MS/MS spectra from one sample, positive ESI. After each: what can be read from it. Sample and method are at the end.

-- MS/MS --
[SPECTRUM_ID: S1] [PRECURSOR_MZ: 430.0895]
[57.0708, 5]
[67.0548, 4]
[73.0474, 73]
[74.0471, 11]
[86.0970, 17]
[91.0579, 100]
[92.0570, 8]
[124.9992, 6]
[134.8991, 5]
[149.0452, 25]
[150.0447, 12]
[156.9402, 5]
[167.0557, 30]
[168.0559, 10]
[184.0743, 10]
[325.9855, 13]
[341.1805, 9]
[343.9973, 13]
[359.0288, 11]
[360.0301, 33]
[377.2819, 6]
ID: Low-mass fragments fit 168.0559 C10H6N3+, 149.0452 C5H9O5+, 86.0970 C5H12N+. RT 18.8 min.

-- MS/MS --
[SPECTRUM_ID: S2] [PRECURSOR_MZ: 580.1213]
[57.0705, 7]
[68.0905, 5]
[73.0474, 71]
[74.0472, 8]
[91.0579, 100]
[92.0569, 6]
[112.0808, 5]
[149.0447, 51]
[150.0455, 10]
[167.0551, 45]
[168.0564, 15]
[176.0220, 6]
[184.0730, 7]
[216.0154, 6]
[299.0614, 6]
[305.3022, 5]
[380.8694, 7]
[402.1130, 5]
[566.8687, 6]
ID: Reads as siloxane background ion. (p = 0.95). RT 21.5 min.

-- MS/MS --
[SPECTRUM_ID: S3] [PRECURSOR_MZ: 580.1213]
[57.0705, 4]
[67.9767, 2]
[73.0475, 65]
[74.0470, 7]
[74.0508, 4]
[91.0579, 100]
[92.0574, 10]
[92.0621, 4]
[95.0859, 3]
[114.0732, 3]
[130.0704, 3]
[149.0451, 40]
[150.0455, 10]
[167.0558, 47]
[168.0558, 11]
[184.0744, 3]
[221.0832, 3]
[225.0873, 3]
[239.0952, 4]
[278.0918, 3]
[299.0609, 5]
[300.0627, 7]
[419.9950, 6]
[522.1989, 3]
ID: Reads as siloxane background ion. (p = 0.95). RT 21.5 min.

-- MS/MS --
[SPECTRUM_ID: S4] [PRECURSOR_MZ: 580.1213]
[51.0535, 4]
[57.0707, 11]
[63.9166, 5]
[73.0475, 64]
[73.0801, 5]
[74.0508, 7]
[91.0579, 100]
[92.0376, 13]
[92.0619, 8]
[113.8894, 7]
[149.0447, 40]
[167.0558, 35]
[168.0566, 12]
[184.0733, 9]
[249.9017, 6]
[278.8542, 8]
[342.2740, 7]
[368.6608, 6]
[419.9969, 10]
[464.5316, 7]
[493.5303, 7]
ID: Reads as siloxane background ion. (p = 0.95). RT 21.6 min.

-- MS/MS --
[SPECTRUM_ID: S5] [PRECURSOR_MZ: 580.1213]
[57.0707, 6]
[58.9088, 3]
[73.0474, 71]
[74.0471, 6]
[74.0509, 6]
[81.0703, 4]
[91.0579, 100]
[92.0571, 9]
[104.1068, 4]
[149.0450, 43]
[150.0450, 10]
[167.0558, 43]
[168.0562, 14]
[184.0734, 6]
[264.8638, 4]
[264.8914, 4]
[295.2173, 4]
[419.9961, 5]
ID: Reads as siloxane background ion. (p = 0.95). RT 21.6 min.

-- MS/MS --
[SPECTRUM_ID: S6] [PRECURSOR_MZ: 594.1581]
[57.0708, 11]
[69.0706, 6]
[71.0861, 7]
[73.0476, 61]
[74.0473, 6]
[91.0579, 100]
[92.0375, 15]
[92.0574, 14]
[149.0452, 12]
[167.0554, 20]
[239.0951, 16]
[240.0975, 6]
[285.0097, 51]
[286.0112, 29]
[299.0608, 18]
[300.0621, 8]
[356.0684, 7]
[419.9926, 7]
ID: Low-mass fragments fit 149.0452 C5H9O5+, 71.0861 C5H11+, 69.0706 C5H9+. RT 21.7 min.

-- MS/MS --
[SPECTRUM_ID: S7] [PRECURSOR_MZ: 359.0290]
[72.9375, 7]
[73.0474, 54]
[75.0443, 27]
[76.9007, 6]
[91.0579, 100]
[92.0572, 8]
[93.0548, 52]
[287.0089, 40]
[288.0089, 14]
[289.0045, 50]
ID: Low-mass fragments fit 93.0548 C3H9O3+, 75.0443 C3H7O2+. RT 21.7 min.

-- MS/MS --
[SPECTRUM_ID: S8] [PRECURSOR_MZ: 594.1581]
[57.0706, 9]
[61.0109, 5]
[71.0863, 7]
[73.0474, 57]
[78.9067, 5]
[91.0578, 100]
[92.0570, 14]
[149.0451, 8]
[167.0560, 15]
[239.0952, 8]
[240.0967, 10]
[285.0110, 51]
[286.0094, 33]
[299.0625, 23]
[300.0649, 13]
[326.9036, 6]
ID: Low-mass fragments fit 149.0451 C5H9O5+, 71.0863 C5H11+, 57.0706 C4H9+. RT 21.7 min.

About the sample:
Source: Caenorhabditis elegans
Instrument: Q Exactive HF
Material: spent medium (exo-metabolome)
Method: MS2 acquisition: prm
Genotype: wild type (N2)
Title: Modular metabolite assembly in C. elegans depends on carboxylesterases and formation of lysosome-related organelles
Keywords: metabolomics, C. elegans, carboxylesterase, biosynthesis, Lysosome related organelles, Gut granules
